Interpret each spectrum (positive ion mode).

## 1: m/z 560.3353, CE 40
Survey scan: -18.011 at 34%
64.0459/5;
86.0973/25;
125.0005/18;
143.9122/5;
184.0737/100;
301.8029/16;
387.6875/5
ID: Ion formula C28H51NO8P+; adduct and structure open. Class: Glycerophospholipids. Retention 1.4 min.
Peaks: 86.0973 C5H12N+; 125.0005 C2H6O4P+; 184.0737 C5H15NO4P+

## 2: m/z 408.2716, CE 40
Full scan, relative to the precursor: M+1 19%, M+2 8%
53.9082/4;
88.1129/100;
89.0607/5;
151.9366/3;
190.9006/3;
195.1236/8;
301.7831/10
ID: Fragments with one fitting formula: 89.0607 C4H9O2+, 88.1129 C5H14N+. Formula candidates: C18H38N3O7+ 0.22. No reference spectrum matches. Retention 1.3 min.

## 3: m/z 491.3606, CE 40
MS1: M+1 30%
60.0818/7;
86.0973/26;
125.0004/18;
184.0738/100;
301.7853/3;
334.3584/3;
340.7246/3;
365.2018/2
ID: C25H52N2O5P+; most likely C25H51N2O5P as [M+H]+. No structure assigned. Retention 1.3 min.
Peaks: 60.0818 C3H10N+; 86.0973 C5H12N+; 125.0004 C2H6O4P+; 184.0738 C5H15NO4P+

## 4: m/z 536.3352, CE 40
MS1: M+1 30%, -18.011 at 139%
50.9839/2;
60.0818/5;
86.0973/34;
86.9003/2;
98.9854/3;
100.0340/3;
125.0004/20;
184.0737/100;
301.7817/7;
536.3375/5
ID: C26H51NO8P+; most likely C26H50NO8P as [M+H]+. No structure assigned. Class: Glycerophospholipids. Retention 1.4 min.
Peaks: 60.0818 C3H10N+; 86.0973 C5H12N+; 125.0004 C2H6O4P+; 184.0737 C5H15NO4P+; 536.3375 precursor

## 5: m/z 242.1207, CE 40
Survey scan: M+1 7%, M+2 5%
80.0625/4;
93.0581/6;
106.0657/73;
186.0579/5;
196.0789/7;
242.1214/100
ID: C12H20NO2S+; most likely C12H19NO2S as [M+H]+. No structure assigned. A better scan would help confirm this. Retention 1.4 min.
Peaks: 106.0657 C7H8N+; 242.1214 precursor

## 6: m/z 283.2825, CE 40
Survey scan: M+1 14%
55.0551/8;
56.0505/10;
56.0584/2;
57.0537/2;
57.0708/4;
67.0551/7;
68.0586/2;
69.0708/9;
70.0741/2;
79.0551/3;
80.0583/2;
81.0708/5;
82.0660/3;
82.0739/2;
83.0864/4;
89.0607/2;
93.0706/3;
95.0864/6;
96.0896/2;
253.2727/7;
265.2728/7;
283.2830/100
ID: Ion formula C18H36NO+; adduct and structure open. What was isolated is the M+1 isotope of that ion. Retention 1.3 min.

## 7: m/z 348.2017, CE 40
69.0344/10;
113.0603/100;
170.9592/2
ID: [M+NH4]+ of C16H26O7; a weak lead is Tetraethylene glycol dimethacrylate, C=C(C)C(=O)OCCOCCOCCOCCOC(=O)C(=C)C or something close to it. Retention 1.4 min.
Peaks: 69.0344 C4H5O+; 113.0603 C6H9O2+
Structure candidates for C16H26O7 [M+NH4]+, most likely first: 32% Tetraethylene glycol dimethacrylate, C=C(C)C(=O)OCCOCCOCCOCCOC(=O)C(=C)C; 3% CC=CC(=O)OCCOCCOCCOCCOC(=O)C=CC; 65% none of these

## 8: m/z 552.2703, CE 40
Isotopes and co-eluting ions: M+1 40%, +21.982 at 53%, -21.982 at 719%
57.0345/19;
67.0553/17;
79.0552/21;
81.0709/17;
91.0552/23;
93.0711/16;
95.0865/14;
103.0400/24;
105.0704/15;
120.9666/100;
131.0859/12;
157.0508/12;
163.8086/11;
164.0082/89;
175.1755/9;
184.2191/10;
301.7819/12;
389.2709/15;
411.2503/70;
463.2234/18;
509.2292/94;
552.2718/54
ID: C26H44NNaO8P+; most likely C26H44NO8P as [M+Na]+. No structure assigned. Retention 1.3 min.
Peaks: 57.0345 C3H5O+; 67.0553 C5H7+; 79.0552 C6H7+; 81.0709 C6H9+; 91.0552 C7H7+; 93.0711 C7H9+; 95.0865 C7H11+; 103.0400 C4H7O3+; 105.0704 C8H9+; 131.0859 C10H11+; 157.0508 C7H9O4+; 164.0082 C6H5NaO4+•; 389.2709 C24H37O4+; 463.2234 C23H37NaO6P+; 509.2292 C24H39NaO8P+; 552.2718 precursor
Structure candidates for C26H44NO8P [M+Na]+, most likely first: 14% CCCCCC=CCC=CCC=CCC=CCCCC(=O)OC(COC=O)COP(=O)(O)OCCN (in silico); 6% CCCCCC=CCC=CCC=CCC=CCCCC(=O)OCC(COP(=O)(O)OCCN)OC=O (in silico); 80% none of these

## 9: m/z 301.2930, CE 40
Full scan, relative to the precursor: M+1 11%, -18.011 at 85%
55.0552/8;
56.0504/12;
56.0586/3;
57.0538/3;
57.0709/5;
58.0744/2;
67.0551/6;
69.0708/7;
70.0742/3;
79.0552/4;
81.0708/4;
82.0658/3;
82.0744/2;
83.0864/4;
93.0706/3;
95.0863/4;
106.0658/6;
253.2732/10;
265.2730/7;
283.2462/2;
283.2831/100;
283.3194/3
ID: Ion formula C18H38NO2+; adduct and structure open. What was isolated is the M+1 isotope of that ion. Retention 1.3 min.

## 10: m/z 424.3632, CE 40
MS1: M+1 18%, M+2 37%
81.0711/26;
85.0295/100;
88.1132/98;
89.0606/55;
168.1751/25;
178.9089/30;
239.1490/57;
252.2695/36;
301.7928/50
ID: Tentative composition C22H50NO6+. Class: Organooxygen compounds. A better scan would help confirm this. Retention 1.4 min.
Peaks: 81.0711 C6H9+; 85.0295 C4H5O2+; 168.1751 C11H22N+

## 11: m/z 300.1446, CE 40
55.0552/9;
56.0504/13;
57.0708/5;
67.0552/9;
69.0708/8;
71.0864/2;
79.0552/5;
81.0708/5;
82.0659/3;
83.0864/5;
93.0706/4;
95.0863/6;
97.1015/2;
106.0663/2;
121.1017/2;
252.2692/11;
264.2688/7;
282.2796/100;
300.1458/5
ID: Fragments with one fitting formula: 95.0863 C7H11+, 83.0864 C6H11+, 81.0708 C6H9+, 79.0552 C6H7+, 69.0708 C5H9+, 67.0552 C5H7+, 57.0708 C4H9+. No confident formula. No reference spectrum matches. The spectrum may be mixed. Retention 1.4 min.

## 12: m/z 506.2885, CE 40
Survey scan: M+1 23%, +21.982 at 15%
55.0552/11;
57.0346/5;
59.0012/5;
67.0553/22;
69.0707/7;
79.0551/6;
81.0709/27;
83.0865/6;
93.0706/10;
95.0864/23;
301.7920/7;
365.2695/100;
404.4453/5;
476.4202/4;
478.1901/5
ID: Tentative composition C24H45NO8P+. Retention 1.3 min.

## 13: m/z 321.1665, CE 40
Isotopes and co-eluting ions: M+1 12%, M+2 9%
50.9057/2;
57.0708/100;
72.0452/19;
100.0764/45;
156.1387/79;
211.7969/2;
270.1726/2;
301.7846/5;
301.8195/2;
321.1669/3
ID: Fragments with one fitting formula: 100.0764 C5H10NO+, 72.0452 C3H6NO+, 57.0708 C4H9+. No confident formula. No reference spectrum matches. Retention 1.3 min.

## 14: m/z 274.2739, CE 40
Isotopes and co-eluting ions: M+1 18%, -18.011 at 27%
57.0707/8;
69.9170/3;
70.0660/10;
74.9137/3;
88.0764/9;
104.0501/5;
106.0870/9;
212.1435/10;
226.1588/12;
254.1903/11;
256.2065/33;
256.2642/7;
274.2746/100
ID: Ion formula C16H36NO2+; adduct and structure open. Retention 1.4 min.

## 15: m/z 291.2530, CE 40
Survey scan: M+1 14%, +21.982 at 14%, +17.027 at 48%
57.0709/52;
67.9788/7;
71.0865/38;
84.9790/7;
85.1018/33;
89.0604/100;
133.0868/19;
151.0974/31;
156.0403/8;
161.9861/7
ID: Likely 2-[2-(2-decoxyethoxy)ethoxy]ethanol, CCCCCCCCCCOCCOCCOCCO or a close isomer (C16H34O4, [M+H]+). Retention 1.3 min.
Peaks: 57.0709 C4H9+; 71.0865 C5H11+; 85.1018 C6H13+; 151.0974 C6H15O4+
Structure candidates for C16H34O4 [M+H]+, most likely first: 72% 2-[2-(2-decoxyethoxy)ethoxy]ethanol, CCCCCCCCCCOCCOCCOCCO; 28% none of these

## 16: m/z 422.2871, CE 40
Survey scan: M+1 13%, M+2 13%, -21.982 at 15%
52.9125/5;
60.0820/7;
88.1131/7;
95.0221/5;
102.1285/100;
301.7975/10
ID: Fragments with one fitting formula: 102.1285 C6H16N+, 88.1131 C5H14N+. Formula candidates: C19H40N3O7+ 0.14. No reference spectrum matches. Retention 1.3 min.

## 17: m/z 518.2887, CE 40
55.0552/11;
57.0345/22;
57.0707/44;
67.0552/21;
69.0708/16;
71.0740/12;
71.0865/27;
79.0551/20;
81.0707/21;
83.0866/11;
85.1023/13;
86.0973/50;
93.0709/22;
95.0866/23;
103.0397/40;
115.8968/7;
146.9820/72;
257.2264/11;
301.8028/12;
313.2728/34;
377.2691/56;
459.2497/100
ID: Fragments with one fitting formula: 103.0397 C4H7O3+, 95.0866 C7H11+, 93.0709 C7H9+, 86.0973 C5H12N+, 85.1023 C6H13+, 83.0866 C6H11+, 81.0707 C6H9+, 79.0551 C6H7+, 71.0865 C5H11+, 69.0708 C5H9+, 67.0552 C5H7+, 57.0707 C4H9+, 55.0552 C4H7+. No confident formula. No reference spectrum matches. The spectrum may be mixed. Retention 1.4 min.

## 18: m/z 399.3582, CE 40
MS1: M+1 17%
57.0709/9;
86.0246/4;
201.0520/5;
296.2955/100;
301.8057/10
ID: C23H47N2O3+; most likely C23H46N2O3 as [M+H]+. No structure assigned. Retention 1.4 min.

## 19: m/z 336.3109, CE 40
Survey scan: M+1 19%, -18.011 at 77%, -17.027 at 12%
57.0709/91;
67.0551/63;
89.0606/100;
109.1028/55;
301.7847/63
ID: [M+NH4]+ of C18H38O4; a weak lead is Triethylene Glycol Monododecyl Ether, CCCCCCCCCCCCOCCOCCOCCO or something close to it. A better scan would help confirm this. Retention 1.3 min.
Peaks: 57.0709 C4H9+; 67.0551 C5H7+; 109.1028 C8H13+
Structure candidates for C18H38O4 [M+NH4]+, most likely first: 62% Triethylene Glycol Monododecyl Ether, CCCCCCCCCCCCOCCOCCOCCO; 38% none of these

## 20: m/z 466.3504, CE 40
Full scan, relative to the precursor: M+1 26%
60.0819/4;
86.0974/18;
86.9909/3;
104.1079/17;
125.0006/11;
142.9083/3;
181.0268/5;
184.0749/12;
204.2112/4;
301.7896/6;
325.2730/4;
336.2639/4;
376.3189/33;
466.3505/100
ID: Fragments with one fitting formula: 104.1079 C5H14NO+, 86.0974 C5H12N+. No confident formula. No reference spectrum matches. Retention 1.3 min.

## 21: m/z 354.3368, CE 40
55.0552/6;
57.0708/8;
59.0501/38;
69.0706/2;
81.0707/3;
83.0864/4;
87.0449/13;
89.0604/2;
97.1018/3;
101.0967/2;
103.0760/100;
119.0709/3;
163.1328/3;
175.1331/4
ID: Tentative composition C22H44NO2+. The spectrum may be mixed. Retention 1.4 min.
Peaks: 55.0552 C4H7+; 57.0708 C4H9+; 59.0501 C3H7O+; 87.0449 C4H7O2+; 103.0760 C5H11O2+

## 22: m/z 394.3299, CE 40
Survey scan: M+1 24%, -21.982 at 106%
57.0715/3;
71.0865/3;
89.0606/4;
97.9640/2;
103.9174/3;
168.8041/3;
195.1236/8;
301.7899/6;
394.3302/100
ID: Ion formula C22H45NNaO3+; adduct and structure open. This ion alone may not settle the call. Retention 1.4 min.

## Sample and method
Organism or sample type: Homo sapiens; Rickettsia parkeri
Acquired on: Thermo Q Exactive HF hybrid Orbitrap
Study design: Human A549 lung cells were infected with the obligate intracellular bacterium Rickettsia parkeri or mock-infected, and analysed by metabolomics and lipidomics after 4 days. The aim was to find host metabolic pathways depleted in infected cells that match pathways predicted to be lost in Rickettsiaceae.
Material: A549 cells
Treatment: Rickettsia parkeri infection
Strain: A549
Time: 4 days
Study: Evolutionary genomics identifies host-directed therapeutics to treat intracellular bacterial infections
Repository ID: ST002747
